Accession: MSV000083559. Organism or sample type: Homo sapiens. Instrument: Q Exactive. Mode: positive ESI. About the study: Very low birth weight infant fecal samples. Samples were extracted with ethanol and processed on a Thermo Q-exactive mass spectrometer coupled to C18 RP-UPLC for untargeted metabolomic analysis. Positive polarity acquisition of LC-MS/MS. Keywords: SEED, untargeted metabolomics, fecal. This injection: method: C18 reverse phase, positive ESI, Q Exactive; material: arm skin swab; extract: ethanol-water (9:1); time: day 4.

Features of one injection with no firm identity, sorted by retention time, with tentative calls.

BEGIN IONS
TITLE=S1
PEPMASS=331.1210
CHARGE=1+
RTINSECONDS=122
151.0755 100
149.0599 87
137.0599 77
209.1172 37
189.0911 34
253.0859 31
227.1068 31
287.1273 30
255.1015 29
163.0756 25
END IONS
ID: Formula: undetermined. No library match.

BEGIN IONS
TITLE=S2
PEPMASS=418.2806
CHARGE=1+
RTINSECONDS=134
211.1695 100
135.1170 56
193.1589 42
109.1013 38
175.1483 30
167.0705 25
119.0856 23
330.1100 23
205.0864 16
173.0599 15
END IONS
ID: Ion C21H40NO7+, likely [M+NH4]+ of C21H36O7; structure open.
Assigned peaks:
  m/z 211.1695 C13H23O2+
  m/z 205.0864 C12H13O3+
  m/z 193.1589 C13H21O+
  m/z 175.1483 C13H19+
  m/z 173.0599 C11H9O2+
  m/z 167.0705 C9H11O3+
  m/z 135.1170 C10H15+
  m/z 119.0856 C9H11+
  m/z 109.1013 C8H13+

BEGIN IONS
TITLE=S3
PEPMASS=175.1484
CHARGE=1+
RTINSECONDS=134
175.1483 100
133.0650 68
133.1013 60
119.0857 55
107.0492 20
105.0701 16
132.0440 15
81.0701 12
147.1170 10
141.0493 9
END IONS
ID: The ion is C13H19+. A better scan would help confirm this.
Assigned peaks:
  m/z 175.1483 precursor
  m/z 147.1170 C11H15+ loss of C2H4
  m/z 133.1013 C10H13+ loss of C3H6
  m/z 119.0857 C9H11+ loss of C4H8
  m/z 105.0701 C8H9+ loss of C5H10
  m/z 81.0701 C6H9+ loss of C7H10

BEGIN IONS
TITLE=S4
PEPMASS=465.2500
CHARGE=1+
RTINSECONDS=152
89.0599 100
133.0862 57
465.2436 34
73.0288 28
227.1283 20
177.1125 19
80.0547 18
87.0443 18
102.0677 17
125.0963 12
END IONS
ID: Ion formula probably C25H37O8+.
Assigned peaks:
  m/z 465.2436 precursor
  m/z 227.1283 C12H19O4+
  m/z 177.1125 C8H17O4+
  m/z 133.0862 C6H13O3+
  m/z 89.0599 C4H9O2+
  m/z 87.0443 C4H7O2+
  m/z 73.0288 C3H5O2+

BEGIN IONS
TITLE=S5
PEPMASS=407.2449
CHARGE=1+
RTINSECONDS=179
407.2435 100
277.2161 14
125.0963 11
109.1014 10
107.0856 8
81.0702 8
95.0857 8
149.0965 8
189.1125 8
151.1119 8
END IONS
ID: By mass alone: 109.1014 C8H13+, 107.0856 C8H11+, 95.0857 C7H11+, 81.0702 C6H9+. Formula candidates: C23H35O6+ (100% of fragment height). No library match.

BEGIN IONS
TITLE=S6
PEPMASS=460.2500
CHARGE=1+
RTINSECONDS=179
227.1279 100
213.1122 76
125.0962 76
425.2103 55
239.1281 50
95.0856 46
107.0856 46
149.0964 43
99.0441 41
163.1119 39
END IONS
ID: By mass alone: 107.0856 C8H11+, 95.0856 C7H11+. Formula candidates: C29H34NO4+ (100% of fragment height). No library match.

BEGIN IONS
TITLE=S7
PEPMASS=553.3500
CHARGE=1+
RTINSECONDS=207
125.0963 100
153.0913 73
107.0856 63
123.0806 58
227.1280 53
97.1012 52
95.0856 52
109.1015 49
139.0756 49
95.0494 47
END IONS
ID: By mass alone: 109.1015 C8H13+, 107.0856 C8H11+, 97.1012 C7H13+, 95.0856 C7H11+. Formula candidates: C27H54O9P+ (100% of fragment height); C34H49O6+ (100% of fragment height). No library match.

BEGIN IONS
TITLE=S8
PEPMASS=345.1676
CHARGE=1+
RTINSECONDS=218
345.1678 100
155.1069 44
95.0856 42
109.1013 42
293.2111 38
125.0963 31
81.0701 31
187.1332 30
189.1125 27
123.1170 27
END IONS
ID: Ion C18H26NaO5+, likely [M+Na]+ of C18H26O5; structure open. This ion alone may not settle the call.
Assigned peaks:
  m/z 345.1678 precursor
  m/z 189.1125 C9H17O4+ loss of C9H9NaO
  m/z 187.1332 C10H19O3+ loss of C8H7NaO2
  m/z 155.1069 C9H15O2+ loss of C9H11NaO3
  m/z 123.1170 C9H15+
  m/z 109.1013 C8H13+
  m/z 95.0856 C7H11+
  m/z 81.0701 C6H9+

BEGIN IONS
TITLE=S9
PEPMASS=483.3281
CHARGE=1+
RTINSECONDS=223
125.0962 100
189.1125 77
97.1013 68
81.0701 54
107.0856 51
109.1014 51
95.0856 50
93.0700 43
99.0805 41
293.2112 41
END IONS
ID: Ion formula probably C27H47O7+. The call may need more than this one scan.
Assigned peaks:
  m/z 293.2112 C18H29O3+ loss of C9H18O4
  m/z 189.1125 C9H17O4+
  m/z 109.1014 C8H13+
  m/z 107.0856 C8H11+
  m/z 99.0805 C6H11O+
  m/z 97.1013 C7H13+
  m/z 95.0856 C7H11+
  m/z 93.0700 C7H9+
  m/z 81.0701 C6H9+

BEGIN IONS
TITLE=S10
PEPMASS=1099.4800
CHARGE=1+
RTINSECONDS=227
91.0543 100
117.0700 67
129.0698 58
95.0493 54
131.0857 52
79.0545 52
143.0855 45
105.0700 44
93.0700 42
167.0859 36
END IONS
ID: By mass alone: 143.0855 C11H11+, 131.0857 C10H11+, 129.0698 C10H9+, 117.0700 C9H9+, 105.0700 C8H9+, 93.0700 C7H9+, 91.0543 C7H7+, 79.0545 C6H7+. Often a marker: 91.0543 (benzyl or tropylium); isomers are possible. Formula: undetermined. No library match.

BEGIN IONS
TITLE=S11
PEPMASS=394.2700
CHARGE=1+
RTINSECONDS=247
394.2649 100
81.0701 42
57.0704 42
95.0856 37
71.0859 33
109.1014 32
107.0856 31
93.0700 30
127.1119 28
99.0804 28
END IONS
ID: By mass alone: 109.1014 C8H13+, 107.0856 C8H11+, 95.0856 C7H11+, 93.0700 C7H9+, 81.0701 C6H9+, 71.0859 C5H11+, 57.0704 C4H9+. Formula candidates: C21H36N3O4+ (100% of fragment height). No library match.

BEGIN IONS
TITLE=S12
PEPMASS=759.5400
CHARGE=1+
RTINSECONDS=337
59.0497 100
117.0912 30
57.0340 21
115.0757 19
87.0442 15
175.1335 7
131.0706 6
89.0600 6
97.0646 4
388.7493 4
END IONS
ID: By mass alone: 89.0600 C4H9O2+, 87.0442 C4H7O2+, 59.0497 C3H7O+, 57.0340 C3H5O+. Formula candidates: C45H75O9+ (87% of fragment height); C38H80O12P+ (87% of fragment height). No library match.

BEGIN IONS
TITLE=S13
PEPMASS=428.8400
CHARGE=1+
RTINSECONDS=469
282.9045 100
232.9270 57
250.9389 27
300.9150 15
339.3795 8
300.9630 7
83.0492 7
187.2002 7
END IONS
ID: Reads as inorganic or metal-containing ion.
